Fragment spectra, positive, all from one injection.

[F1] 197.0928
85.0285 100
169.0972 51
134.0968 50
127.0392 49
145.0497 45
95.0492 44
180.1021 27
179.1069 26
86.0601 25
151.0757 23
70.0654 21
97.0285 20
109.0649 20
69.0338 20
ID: Neutral losses: CO to 169.0972. Fragments with one fitting formula: 169.0972 C8H13N2O2+, 151.0757 C9H11O2+, 134.0968 C9H12N+, 127.0392 C6H7O3+, 109.0649 C7H9O+, 97.0285 C5H5O2+, 95.0492 C6H7O+, 86.0601 C4H8NO+, 85.0285 C4H5O2+, 70.0654 C4H8N+, 69.0338 C4H5O+. Elutes at 1.8 min.

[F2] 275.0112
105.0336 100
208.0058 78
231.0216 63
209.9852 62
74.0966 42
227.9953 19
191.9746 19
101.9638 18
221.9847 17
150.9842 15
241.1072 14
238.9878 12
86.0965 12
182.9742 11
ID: Neutral losses: CO2 to 231.0216. Fragments with one fitting formula: 74.0966 C4H12N+. Elutes at 1.9 min.

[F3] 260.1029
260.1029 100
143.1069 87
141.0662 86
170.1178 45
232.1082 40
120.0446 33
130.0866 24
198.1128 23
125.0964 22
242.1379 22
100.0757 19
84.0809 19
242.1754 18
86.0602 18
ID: Tentative composition C13H14N3O3+. This ion alone may not settle the call. Elutes at 1.9 min.

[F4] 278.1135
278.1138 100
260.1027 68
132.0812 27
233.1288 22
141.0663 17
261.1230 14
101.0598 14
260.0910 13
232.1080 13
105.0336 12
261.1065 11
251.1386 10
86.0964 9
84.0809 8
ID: C13H16N3O4+; most likely C13H15N3O4 as [M+H]+. No structure assigned. Elutes at 1.9 min.
Peaks:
- 84.0809 = C5H10N+
- 86.0964 = C5H12N+
- 101.0598 = C5H9O2+
- 105.0336 = C7H5O+
- 132.0812 = C9H10N+
- 141.0663 = C6H9N2O2+
- 232.1080 = C12H14N3O2+
- 260.1027 = C13H14N3O3+
- 278.1138 = precursor

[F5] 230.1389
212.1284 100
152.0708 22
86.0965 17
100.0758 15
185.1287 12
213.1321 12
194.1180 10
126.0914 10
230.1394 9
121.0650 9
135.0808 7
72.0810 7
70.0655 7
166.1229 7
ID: Ion formula C11H20NO4+; adduct and structure open. This scan alone may not settle the call. Elutes at 2.0 min.
Peaks:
- 70.0655 = C4H8N+
- 72.0810 = C4H10N+
- 86.0965 = C5H12N+
- 100.0758 = C5H10NO+
- 121.0650 = C8H9O+
- 126.0914 = C7H12NO+
- 135.0808 = C9H11O+
- 152.0708 = C8H10NO2+
- 166.1229 = C10H16NO+
- 194.1180 = C11H16NO2+
- 212.1284 = C11H18NO3+
- 230.1394 = precursor

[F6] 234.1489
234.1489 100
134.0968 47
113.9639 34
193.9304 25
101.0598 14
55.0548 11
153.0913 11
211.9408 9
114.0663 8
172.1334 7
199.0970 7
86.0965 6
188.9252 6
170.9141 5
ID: Tentative composition C14H20NO2+. Elutes at 2.0 min.

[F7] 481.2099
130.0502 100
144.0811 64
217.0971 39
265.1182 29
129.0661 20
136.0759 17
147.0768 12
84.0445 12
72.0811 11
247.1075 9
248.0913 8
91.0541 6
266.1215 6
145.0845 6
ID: Fragments with one fitting formula: 147.0768 C5H11N2O3+, 144.0811 C10H10N+, 136.0759 C8H10NO+, 130.0502 C5H8NO3+, 129.0661 C5H9N2O2+, 91.0541 C7H7+, 84.0445 C4H6NO+, 72.0811 C4H10N+. Elutes at 2.0 min.

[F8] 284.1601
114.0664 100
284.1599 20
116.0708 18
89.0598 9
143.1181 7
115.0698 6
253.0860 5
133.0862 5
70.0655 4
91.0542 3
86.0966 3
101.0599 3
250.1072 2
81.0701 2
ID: Fragments with one fitting formula: 143.1181 C7H15N2O+, 116.0708 C5H10NO2+, 114.0664 C4H8N3O+, 89.0598 C4H9O2+. Candidate ion formulas, none certain: C13H22N3O4+, score 0.23. Elutes at 2.0 min.

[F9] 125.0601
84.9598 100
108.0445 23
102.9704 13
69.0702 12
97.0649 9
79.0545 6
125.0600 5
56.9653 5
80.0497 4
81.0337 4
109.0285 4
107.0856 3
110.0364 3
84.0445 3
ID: Tentative composition C7H9O2+. This scan alone may not settle the call. Much of the strong signal is not assigned to this ion. Elutes at 2.1 min.

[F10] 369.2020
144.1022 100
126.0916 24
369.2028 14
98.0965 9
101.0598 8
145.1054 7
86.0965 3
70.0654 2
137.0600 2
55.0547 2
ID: Tentative composition C18H29N2O6+. This ion alone may not settle the call. Elutes at 2.2 min.
Peaks:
- 98.0965 = C6H12N+
- 101.0598 = C5H9O2+
- 126.0916 = C7H12NO+
- 144.1022 = C7H14NO2+
- 369.2028 = precursor

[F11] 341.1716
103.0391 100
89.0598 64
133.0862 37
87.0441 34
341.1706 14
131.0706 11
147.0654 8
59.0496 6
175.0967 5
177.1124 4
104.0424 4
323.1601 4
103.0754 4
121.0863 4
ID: Tentative composition C16H25N2O6+. This scan alone may not settle the call. Elutes at 2.3 min.
Peaks:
- 59.0496 = C3H7O+
- 87.0441 = C4H7O2+
- 89.0598 = C4H9O2+
- 103.0391 = C4H7O3+
- 131.0706 = C6H11O3+
- 133.0862 = C6H13O3+
- 147.0654 = C6H11O4+
- 175.0967 = C8H15O4+
- 177.1124 = C8H17O4+
- 341.1706 = precursor
Chance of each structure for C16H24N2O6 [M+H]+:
- Miridesap, O=C(O)C1CCCN1C(=O)CCCCC(=O)N1CCCC1C(=O)O 0.39
- not listed 0.61

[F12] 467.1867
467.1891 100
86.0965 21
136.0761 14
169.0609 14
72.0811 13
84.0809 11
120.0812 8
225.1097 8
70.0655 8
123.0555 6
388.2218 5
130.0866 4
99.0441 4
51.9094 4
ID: Fragments with one fitting formula: 169.0609 C7H9N2O3+, 136.0761 C8H10NO+, 130.0866 C6H12NO2+, 123.0555 C6H7N2O+, 120.0812 C8H10N+, 99.0441 C5H7O2+, 86.0965 C5H12N+, 84.0809 C5H10N+, 72.0811 C4H10N+, 70.0655 C4H8N+. Elutes at 2.5 min.

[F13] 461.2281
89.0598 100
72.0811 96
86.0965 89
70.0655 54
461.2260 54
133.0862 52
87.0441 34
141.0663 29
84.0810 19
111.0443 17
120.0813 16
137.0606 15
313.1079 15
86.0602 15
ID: Tentative composition C24H33N2O7+. Elutes at 2.7 min.
Peaks:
- 70.0655 = C4H8N+
- 72.0811 = C4H10N+
- 84.0810 = C5H10N+
- 86.0602 = C4H8NO+
- 86.0965 = C5H12N+
- 87.0441 = C4H7O2+
- 111.0443 = C6H7O2+
- 120.0813 = C8H10N+
- 137.0606 = C8H9O2+
- 141.0663 = C6H9N2O2+
- 313.1079 = C18H17O5+
- 461.2260 = precursor

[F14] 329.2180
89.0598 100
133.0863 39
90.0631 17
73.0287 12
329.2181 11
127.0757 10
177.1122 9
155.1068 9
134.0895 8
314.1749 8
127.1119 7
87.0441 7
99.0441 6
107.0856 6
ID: C15H29N4O4+; most likely C15H28N4O4 as [M+H]+. No structure assigned. This scan alone may not settle the call. Elutes at 2.8 min.
Peaks:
- 73.0287 = C3H5O2+
- 87.0441 = C4H7O2+
- 99.0441 = C5H7O2+
- 107.0856 = C8H11+
- 127.0757 = C7H11O2+
- 127.1119 = C8H15O+
- 155.1068 = C9H15O2+
- 329.2181 = precursor

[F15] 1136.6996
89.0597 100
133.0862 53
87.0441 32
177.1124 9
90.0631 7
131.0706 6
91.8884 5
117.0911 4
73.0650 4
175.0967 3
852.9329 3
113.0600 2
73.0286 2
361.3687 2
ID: [M+NH4]+ of C50H102O26; best candidate, uncertain: OCCOCCOCCOCCOCCOCCOCCOCCOCCOCCOCCOCCOCCOCCOCCOCCOCCOCCOCCOCCOCCOCCOCCOCCOCCO. Elutes at 3.2 min.
Peaks:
- 87.0441 = C4H7O2+
- 89.0597 = C4H9O2+
- 117.0911 = C6H13O2+
- 131.0706 = C6H11O3+
- 133.0862 = C6H13O3+
- 177.1124 = C8H17O4+
Chance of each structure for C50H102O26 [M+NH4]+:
- OCCOCCOCCOCCOCCOCCOCCOCCOCCOCCOCCOCCOCCOCCOCCOCCOCCOCCOCCOCCOCCOCCOCCOCCOCCO 0.66
- not listed 0.34

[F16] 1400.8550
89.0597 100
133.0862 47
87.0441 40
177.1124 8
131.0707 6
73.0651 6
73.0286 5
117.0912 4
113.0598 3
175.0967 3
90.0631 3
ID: Fragments with one fitting formula: 133.0862 C6H13O3+, 131.0707 C6H11O3+, 89.0597 C4H9O2+, 87.0441 C4H7O2+, 73.0651 C4H9O+. Elutes at 3.3 min.

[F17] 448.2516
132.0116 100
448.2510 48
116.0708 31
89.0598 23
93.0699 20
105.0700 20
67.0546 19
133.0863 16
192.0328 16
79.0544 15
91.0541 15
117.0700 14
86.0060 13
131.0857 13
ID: Fragments with one fitting formula: 133.0863 C6H13O3+, 131.0857 C10H11+, 117.0700 C9H9+, 116.0708 C5H10NO2+, 105.0700 C8H9+, 93.0699 C7H9+, 91.0541 C7H7+, 89.0598 C4H9O2+, 79.0544 C6H7+, 67.0546 C5H7+. Elutes at 4.9 min.

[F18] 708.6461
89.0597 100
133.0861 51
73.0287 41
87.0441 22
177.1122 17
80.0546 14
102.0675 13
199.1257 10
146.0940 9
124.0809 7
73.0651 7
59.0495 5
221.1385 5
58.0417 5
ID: Fragments with one fitting formula: 133.0861 C6H13O3+, 89.0597 C4H9O2+, 87.0441 C4H7O2+, 73.0651 C4H9O+, 73.0287 C3H5O2+, 59.0495 C3H7O+. Elutes at 4.9 min.

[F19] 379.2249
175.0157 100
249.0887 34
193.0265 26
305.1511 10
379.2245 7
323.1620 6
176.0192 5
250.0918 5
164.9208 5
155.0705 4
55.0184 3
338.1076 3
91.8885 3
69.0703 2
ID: Tentative composition C23H32NaO3+. This ion alone may not settle the call. Elutes at 5.3 min.
Peaks:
- 155.0705 = C8H11O3+
- 193.0265 = C11H6NaO2+
- 249.0887 = C15H14NaO2+
- 305.1511 = C19H22NaO2+
- 323.1620 = C19H24NaO3+
- 379.2245 = precursor

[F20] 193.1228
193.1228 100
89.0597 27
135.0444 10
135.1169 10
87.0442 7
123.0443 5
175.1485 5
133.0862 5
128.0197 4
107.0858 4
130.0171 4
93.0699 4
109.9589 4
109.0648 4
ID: C12H17O2+; most likely C12H16O2 as [M+H]+. No structure assigned. Elutes at 5.3 min.
Peaks:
- 87.0442 = C4H7O2+
- 93.0699 = C7H9+
- 107.0858 = C8H11+
- 109.0648 = C7H9O+
- 123.0443 = C7H7O2+
- 135.0444 = C8H7O2+
- 135.1169 = C10H15+
- 193.1228 = precursor

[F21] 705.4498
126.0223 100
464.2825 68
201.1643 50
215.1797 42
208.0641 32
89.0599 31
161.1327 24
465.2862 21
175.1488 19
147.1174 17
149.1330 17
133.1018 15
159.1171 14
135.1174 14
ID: Fragments with one fitting formula: 161.1327 C12H17+, 159.1171 C12H15+, 149.1330 C11H17+, 147.1174 C11H15+, 135.1174 C10H15+, 133.1018 C10H13+, 89.0599 C4H9O2+. Elutes at 6.6 min.

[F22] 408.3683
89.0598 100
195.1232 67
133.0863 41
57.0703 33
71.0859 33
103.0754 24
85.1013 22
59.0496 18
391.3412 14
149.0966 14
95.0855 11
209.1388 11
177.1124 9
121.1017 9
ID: [M+NH4]+ of C22H46O5; a weak lead is 2-[2-[2-(2-tetradecoxyethoxy)ethoxy]ethoxy]ethanol, CCCCCCCCCCCCCCOCCOCCOCCOCCO or something close to it. Class: Organooxygen compounds. Elutes at 6.8 min.
Peaks:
- 57.0703 = C4H9+
- 59.0496 = C3H7O+
- 71.0859 = C5H11+
- 85.1013 = C6H13+
- 95.0855 = C7H11+
- 103.0754 = C5H11O2+
- 121.1017 = C9H13+
- 149.0966 = C10H13O+
- 195.1232 = C8H19O5+
- 209.1388 = C9H21O5+
- 391.3412 = C22H47O5+
Chance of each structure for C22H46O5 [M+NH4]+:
- 2-[2-[2-(2-tetradecoxyethoxy)ethoxy]ethoxy]ethanol, CCCCCCCCCCCCCCOCCOCCOCCOCCO 0.65
- not listed 0.35

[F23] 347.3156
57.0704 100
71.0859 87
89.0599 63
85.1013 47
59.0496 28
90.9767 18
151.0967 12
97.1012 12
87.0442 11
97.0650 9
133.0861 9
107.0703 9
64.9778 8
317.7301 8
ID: [M+H]+ of C20H42O4; a weak lead is 2-[2-(2-tetradecoxyethoxy)ethoxy]ethanol, CCCCCCCCCCCCCCOCCOCCOCCO or something close to it. Elutes at 6.8 min.
Peaks:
- 57.0704 = C4H9+
- 59.0496 = C3H7O+
- 71.0859 = C5H11+
- 85.1013 = C6H13+
- 87.0442 = C4H7O2+
- 97.0650 = C6H9O+
- 97.1012 = C7H13+
- 107.0703 = C4H11O3+
- 151.0967 = C6H15O4+
Chance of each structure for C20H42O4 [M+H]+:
- 2-[2-(2-tetradecoxyethoxy)ethoxy]ethanol, CCCCCCCCCCCCCCOCCOCCOCCO 0.54
- CC(C)CCCCCCCCCCCOCCOCCOCCO (in silico) 0.03
- not listed 0.43

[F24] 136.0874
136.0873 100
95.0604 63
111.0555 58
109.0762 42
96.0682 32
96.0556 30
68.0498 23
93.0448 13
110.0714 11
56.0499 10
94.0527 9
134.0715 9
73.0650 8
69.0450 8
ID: Tentative composition C7H10N3+. Elutes at 6.8 min.
Peaks:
- 56.0499 = C3H6N+
- 68.0498 = C4H6N+
- 69.0450 = C3H5N2+
- 93.0448 = C5H5N2+
- 94.0527 = C5H6N2+•
- 95.0604 = C5H7N2+
- 96.0556 = C4H6N3+
- 109.0762 = C6H9N2+
- 110.0714 = C5H8N3+
- 136.0873 = precursor

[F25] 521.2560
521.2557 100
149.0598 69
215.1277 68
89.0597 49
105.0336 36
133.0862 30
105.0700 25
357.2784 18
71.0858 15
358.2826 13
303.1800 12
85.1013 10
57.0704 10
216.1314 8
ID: Fragments with one fitting formula: 133.0862 C6H13O3+, 105.0700 C8H9+, 89.0597 C4H9O2+, 85.1013 C6H13+, 71.0858 C5H11+, 57.0704 C4H9+. Candidate ion formulas, none certain: C28H41O7S+, score 0.18. Elutes at 6.8 min.

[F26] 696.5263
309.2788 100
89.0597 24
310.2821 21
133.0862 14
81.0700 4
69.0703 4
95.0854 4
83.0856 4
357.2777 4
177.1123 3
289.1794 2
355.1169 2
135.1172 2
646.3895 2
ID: [M+NH4]+ of C36H70O11; a weak lead is CCCCCCCCC=CCCCCCCCC(=O)OCCOCCOCCOCCOCCOCCOCCOCCOCCO or something close to it. Class: Fatty Acyls. Elutes at 7.0 min.
Peaks:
- 81.0700 = C6H9+
- 89.0597 = C4H9O2+
- 133.0862 = C6H13O3+
- 309.2788 = C20H37O2+
Chance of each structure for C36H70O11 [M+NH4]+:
- CCCCCCCCC=CCCCCCCCC(=O)OCCOCCOCCOCCOCCOCCOCCOCCOCCO 0.64
- not listed 0.36

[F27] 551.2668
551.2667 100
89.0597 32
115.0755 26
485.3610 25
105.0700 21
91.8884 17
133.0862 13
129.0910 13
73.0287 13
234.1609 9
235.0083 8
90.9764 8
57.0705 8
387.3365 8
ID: Fragments with one fitting formula: 133.0862 C6H13O3+, 129.0910 C7H13O2+, 115.0755 C6H11O2+, 105.0700 C8H9+, 89.0597 C4H9O2+, 73.0287 C3H5O2+, 57.0705 C4H9+. Elutes at 7.0 min.

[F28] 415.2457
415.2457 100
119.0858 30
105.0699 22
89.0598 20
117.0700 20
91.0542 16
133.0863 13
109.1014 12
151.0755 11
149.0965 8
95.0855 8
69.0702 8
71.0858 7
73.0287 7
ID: Tentative composition C23H36NaO5+. Elutes at 7.1 min.
Peaks:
- 69.0702 = C5H9+
- 71.0858 = C5H11+
- 73.0287 = C3H5O2+
- 91.0542 = C7H7+
- 95.0855 = C7H11+
- 105.0699 = C8H9+
- 109.1014 = C8H13+
- 117.0700 = C9H9+
- 119.0858 = C9H11+
- 149.0965 = C10H13O+
- 151.0755 = C9H11O2+
- 415.2457 = precursor

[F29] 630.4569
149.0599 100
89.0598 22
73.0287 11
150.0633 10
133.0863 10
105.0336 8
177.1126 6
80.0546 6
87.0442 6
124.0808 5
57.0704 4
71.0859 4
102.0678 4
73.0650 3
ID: [M+NH4]+ of C34H60O9; a weak lead is CCCCCCCCCCCCCOCCOCCOCCOCCOCCOCCOCCOC(=O)c1ccccc1 or something close to it. Elutes at 7.2 min.
Peaks:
- 57.0704 = C4H9+
- 73.0287 = C3H5O2+
- 87.0442 = C4H7O2+
- 105.0336 = C7H5O+
- 149.0599 = C9H9O2+
Chance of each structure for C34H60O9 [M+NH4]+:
- CCCCCCCCCCCCCOCCOCCOCCOCCOCCOCCOCCOC(=O)c1ccccc1 0.53
- not listed 0.47

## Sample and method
Species: Homo sapiens
Acquired on: Q Exactive
Study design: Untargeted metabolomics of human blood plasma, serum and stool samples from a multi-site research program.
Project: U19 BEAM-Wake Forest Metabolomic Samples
